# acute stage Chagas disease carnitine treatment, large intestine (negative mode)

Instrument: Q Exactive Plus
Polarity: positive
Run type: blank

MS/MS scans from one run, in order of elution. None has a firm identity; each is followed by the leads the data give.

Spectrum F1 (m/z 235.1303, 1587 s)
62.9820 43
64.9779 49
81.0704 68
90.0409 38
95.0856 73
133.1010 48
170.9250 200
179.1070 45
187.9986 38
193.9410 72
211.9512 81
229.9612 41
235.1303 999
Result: Low-mass fragments fit 95.0856 C7H11+.

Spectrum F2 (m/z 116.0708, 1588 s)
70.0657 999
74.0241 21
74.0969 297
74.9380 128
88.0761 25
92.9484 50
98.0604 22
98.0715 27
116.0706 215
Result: [M+H]+ of C5H9NO2, probably Proline, O=C(O)C1CCCN1. Class: Carboxylic acids and derivatives.
Assigned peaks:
116.0706 C5H10NO2+ precursor
70.0657 C4H8N+ pyrrolinium (proline/pyrrolidine immonium)
Chance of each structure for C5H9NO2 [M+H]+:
Proline, O=C(O)C1CCCN1, p=0.81
2-(prop-1-enylamino)acetic acid, CC=CNCC(=O)O, p=0.03
none of these, p=0.16

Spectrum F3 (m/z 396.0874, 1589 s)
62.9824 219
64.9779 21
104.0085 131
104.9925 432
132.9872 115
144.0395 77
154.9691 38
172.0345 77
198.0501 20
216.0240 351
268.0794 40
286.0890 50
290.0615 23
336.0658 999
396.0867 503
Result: Candidate ion formulas, none certain: C14H23NO8PS+ (score 0.11, explains 59%). Mass differences fit C2H4O2 to 336.0658, C6H12O6 to 216.0240.

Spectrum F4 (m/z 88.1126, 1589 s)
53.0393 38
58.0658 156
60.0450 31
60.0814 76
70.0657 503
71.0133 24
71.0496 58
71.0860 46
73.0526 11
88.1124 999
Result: C5H14N+; most likely C5H13N as [M+H]+. No structure assigned.

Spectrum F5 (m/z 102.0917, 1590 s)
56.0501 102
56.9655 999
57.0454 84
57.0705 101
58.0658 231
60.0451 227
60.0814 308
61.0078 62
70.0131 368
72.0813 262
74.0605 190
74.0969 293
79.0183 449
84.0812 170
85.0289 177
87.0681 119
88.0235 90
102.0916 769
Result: Mass differences fit CO to 74.0969, CH2O to 72.0813, C2H2O to 60.0814, C3H6 to 60.0451. Low-mass fragments fit 84.0812 C5H10N+, 74.0605 C3H8NO+. Possible markers: 84.0812 (lysine or pipecolate immonium).

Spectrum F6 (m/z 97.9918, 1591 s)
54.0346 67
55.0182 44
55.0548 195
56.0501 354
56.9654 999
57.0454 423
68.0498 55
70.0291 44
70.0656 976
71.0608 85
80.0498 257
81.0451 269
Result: Not annotated.

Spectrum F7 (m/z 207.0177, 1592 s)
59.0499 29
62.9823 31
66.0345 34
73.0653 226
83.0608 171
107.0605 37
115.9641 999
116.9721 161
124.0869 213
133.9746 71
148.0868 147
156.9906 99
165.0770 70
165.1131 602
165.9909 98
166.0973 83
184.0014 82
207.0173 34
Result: Low-mass fragments fit 83.0608 C4H7N2+.

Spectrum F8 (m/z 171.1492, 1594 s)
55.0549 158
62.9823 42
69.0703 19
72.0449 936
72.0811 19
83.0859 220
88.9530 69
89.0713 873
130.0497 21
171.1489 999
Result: C9H19N2O+; most likely C9H18N2O as [M+H]+. No structure assigned.
Assigned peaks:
171.1489 C9H19N2O+ precursor
89.0713 C3H9N2O+ (C6H10 lost)
83.0859 C6H11+ (C3H8N2O lost)
72.0449 C3H6NO+ (C6H13N lost)
55.0549 C4H7+ (C5H12N2O lost)
Chance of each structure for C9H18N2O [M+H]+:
3-Cyclohexyl-1,1-dimethylurea, CN(C)C(=O)NC1CCCCC1, p=0.35
none of these, p=0.65

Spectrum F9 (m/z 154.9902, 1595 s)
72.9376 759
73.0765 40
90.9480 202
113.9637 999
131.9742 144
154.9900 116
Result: Likely inorganic or metal-containing ion.

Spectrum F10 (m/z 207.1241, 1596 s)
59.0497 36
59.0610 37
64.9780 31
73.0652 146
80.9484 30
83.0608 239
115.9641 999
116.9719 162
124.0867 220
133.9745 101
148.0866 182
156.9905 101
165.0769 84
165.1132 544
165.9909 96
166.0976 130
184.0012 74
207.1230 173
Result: The ion is C10H15N4O+.
Assigned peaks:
207.1230 C10H15N4O+ precursor
166.0976 C8H12N3O+ (C2H3N lost)
165.1132 C8H13N4+ (C2H2O lost)
165.0769 C7H9N4O+ (C3H6 lost)
148.0866 C8H10N3+ (C2H5NO lost)
124.0867 C6H10N3+ (C4H5NO lost)
83.0608 C4H7N2+ (C6H8N2O lost)
73.0652 C4H9O+ (C6H6N4 lost)

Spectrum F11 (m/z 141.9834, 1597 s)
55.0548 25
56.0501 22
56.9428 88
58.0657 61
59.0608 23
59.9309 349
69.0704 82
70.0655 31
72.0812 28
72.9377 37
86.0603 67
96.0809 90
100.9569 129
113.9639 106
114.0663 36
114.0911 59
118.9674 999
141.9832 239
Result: Likely inorganic or metal-containing ion.

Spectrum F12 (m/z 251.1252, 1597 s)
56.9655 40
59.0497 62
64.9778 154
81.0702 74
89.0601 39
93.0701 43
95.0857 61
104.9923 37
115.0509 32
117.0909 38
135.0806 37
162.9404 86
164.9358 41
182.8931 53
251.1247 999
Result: Best ion formula, uncertain: C12H20NaO4+. The call may need more than this one scan.

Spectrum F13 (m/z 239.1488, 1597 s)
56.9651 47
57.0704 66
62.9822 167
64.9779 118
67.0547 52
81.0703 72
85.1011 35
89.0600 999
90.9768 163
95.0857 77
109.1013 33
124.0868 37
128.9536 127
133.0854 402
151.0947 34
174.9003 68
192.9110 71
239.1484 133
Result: C10H23O6+; most likely C10H22O6 as [M+H]+. No structure assigned.
Assigned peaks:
239.1484 C10H23O6+ precursor
133.0854 C6H13O3+ (C4H10O3 lost)
95.0857 C7H11+ (C3H12O6 lost)
89.0600 C4H9O2+ (C6H14O4 lost)
81.0703 C6H9+ (C4H14O6 lost)
67.0547 C5H7+ (C5H16O6 lost)
57.0704 C4H9+ (C6H14O6 lost)
Chance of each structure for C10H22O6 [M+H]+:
pentaethylene glycol, OCCOCCOCCOCCOCCO, p=0.31
none of these, p=0.69

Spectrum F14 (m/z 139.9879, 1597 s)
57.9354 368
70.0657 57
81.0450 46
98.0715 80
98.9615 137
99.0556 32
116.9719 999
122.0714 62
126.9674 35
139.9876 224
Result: Likely inorganic or metal-containing ion.

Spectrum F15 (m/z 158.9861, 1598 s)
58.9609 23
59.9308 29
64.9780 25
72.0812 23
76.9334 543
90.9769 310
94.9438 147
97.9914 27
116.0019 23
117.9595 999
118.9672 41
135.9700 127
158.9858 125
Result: Likely inorganic or metal-containing ion.

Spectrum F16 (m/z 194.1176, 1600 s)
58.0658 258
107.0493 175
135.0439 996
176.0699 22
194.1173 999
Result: Tentatively (4-carboxyphenyl)methyl-trimethylazanium, C[N+](C)(C)Cc1ccc(C(=O)O)cc1 (C11H16NO2, [M]+).
Assigned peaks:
194.1173 C11H16NO2+ precursor
135.0439 C8H7O2+ (C3H9N lost)
107.0493 C7H7O+ (C4H9NO lost)
58.0658 C3H8N+ (C8H8O2 lost)
Chance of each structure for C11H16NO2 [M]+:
(4-carboxyphenyl)methyl-trimethylazanium, C[N+](C)(C)Cc1ccc(C(=O)O)cc1, p=0.58
(3-carboxyphenyl)methyl-trimethylazanium, C[N+](C)(C)Cc1cccc(C(=O)O)c1, p=0.06
none of these, p=0.36

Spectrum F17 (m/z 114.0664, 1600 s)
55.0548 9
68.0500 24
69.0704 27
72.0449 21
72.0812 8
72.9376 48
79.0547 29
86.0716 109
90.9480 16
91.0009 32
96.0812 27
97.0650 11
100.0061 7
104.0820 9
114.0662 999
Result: [M+H]+ of C4H7N3O; a weak lead is Creatinine, CN1CC(=O)NC1=N or something close to it.

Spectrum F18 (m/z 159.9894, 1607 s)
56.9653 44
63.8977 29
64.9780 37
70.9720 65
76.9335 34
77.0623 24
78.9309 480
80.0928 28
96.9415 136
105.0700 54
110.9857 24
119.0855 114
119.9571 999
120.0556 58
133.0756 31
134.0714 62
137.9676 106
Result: Likely inorganic or metal-containing ion.

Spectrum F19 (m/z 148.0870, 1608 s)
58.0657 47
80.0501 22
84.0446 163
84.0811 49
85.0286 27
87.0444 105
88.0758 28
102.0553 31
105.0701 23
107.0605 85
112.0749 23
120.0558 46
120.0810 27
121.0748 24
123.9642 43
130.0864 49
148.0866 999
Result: Best ion formula, uncertain: C8H10N3+.

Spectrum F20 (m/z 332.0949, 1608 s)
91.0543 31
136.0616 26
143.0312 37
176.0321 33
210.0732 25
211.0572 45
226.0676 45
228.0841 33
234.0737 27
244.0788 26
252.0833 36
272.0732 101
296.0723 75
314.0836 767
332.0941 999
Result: Tentatively N-acetylneuraminate, CC(=O)NC1C(O)CC(O)(C(=O)O)OC1C(O)C(O)CO (C11H19NO9, [M+Na]+).

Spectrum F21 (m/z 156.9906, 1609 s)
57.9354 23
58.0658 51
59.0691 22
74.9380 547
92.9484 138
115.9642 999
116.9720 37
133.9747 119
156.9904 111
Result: Likely inorganic or metal-containing ion.

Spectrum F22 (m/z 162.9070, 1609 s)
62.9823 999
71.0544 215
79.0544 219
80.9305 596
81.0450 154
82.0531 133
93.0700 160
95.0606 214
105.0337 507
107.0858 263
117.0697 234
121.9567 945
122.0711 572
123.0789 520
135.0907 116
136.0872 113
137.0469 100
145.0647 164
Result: No annotation.

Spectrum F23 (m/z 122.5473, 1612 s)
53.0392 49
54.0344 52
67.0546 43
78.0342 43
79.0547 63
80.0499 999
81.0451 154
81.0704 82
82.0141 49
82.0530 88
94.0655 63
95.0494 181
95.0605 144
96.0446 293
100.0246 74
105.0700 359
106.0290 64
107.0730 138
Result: Unassigned.

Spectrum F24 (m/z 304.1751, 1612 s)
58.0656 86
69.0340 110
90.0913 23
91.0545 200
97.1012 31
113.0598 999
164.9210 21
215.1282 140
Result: [M+NH4]+ of C14H22O6, probably C=C(C)C(=O)OCCOCCOCCOC(=O)C(=C)C. Class: Carboxylic acids and derivatives.
Assigned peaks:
215.1282 C11H19O4+ (C3H7NO2 lost)
113.0598 C6H9O2+ (*CCOC(=O)C(=C)C)
91.0545 C7H7+
69.0340 C4H5O+ (*C(=O)C(=C)C)
Chance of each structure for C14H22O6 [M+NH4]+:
C=C(C)C(=O)OCCOCCOCCOC(=O)C(=C)C, p=0.74
none of these, p=0.26

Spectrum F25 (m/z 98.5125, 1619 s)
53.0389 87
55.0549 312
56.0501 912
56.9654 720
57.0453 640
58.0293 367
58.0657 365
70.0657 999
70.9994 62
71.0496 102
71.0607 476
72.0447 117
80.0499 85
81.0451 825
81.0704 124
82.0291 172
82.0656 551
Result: Unknown.
